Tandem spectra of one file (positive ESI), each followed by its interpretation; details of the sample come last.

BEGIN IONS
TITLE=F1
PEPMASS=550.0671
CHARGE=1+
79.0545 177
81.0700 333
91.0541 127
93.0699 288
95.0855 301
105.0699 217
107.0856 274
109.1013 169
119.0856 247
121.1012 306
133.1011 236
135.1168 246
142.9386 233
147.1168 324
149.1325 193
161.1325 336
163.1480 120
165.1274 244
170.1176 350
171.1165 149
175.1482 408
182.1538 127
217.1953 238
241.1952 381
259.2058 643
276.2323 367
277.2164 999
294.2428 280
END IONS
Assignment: Low-mass fragments fit 171.1165 C13H15+, 170.1176 C9H16NO2+, 165.1274 C11H17O+, 163.1480 C12H19+, 161.1325 C12H17+, 149.1325 C11H17+, 147.1168 C11H15+, 135.1168 C10H15+, 133.1011 C10H13+, 121.1012 C9H13+, 119.0856 C9H11+, 109.1013 C8H13+, 107.0856 C8H11+, 105.0699 C8H9+, 95.0855 C7H11+, 93.0699 C7H9+, 91.0541 C7H7+, 81.0700 C6H9+, 79.0545 C6H7+. Eluted at 10.0 min.

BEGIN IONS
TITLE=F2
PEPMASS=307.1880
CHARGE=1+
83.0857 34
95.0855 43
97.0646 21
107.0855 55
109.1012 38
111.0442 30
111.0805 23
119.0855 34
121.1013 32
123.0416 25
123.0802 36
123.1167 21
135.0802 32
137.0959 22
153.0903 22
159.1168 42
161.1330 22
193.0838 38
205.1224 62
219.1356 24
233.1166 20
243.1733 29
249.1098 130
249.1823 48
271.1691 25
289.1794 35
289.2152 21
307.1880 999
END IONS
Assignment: Ion C16H28NaO4+, likely [M+Na]+ of C16H28O4; structure open. Confidence 0.85. Eluted at 10.0 min.
Peak formulas, by exact mass: 83.0857 = C6H11+ | 95.0855 = C7H11+ | 97.0646 = C6H9O+ | 107.0855 = C8H11+ | 109.1012 = C8H13+ | 111.0442 = C6H7O2+ | 111.0805 = C7H11O+ | 119.0855 = C9H11+ | 121.1013 = C9H13+ | 123.0416 = C5H8NaO2+ | 123.0802 = C8H11O+ | 123.1167 = C9H15+ | 135.0802 = C9H11O+ | 137.0959 = C9H13O+ | 153.0903 = C9H13O2+ | 159.1168 = C12H15+ | 161.1330 = C12H17+ | 193.0838 = C9H14NaO3+ | 205.1224 = C13H17O2+ | 219.1356 = C12H20NaO2+ | 249.1098 = C12H18NaO4+ | 249.1823 = C14H26NaO2+ | 307.1880 = C16H28NaO4+ precursor

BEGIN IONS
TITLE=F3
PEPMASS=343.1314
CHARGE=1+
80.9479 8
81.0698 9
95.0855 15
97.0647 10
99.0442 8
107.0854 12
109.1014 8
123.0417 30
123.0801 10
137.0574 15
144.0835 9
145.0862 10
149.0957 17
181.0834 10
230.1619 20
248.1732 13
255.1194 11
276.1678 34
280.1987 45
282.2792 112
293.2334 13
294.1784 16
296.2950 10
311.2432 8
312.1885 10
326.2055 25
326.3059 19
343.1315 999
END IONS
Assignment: Low-mass fragments fit 149.0957 C10H13O+, 145.0862 C7H13O3+, 123.0801 C8H11O+, 109.1014 C8H13+, 107.0854 C8H11+, 99.0442 C5H7O2+, 97.0647 C6H9O+, 95.0855 C7H11+, 81.0698 C6H9+. Eluted at 10.0 min.

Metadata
Source given for the study: environmental samples
Acquired on: Q Exactive
Sample metadata: setting: dark incubation experiment; time: initial; material: seawater dissolved organic matter extract; extract: PPL solid-phase extraction, methanol eluate
Study: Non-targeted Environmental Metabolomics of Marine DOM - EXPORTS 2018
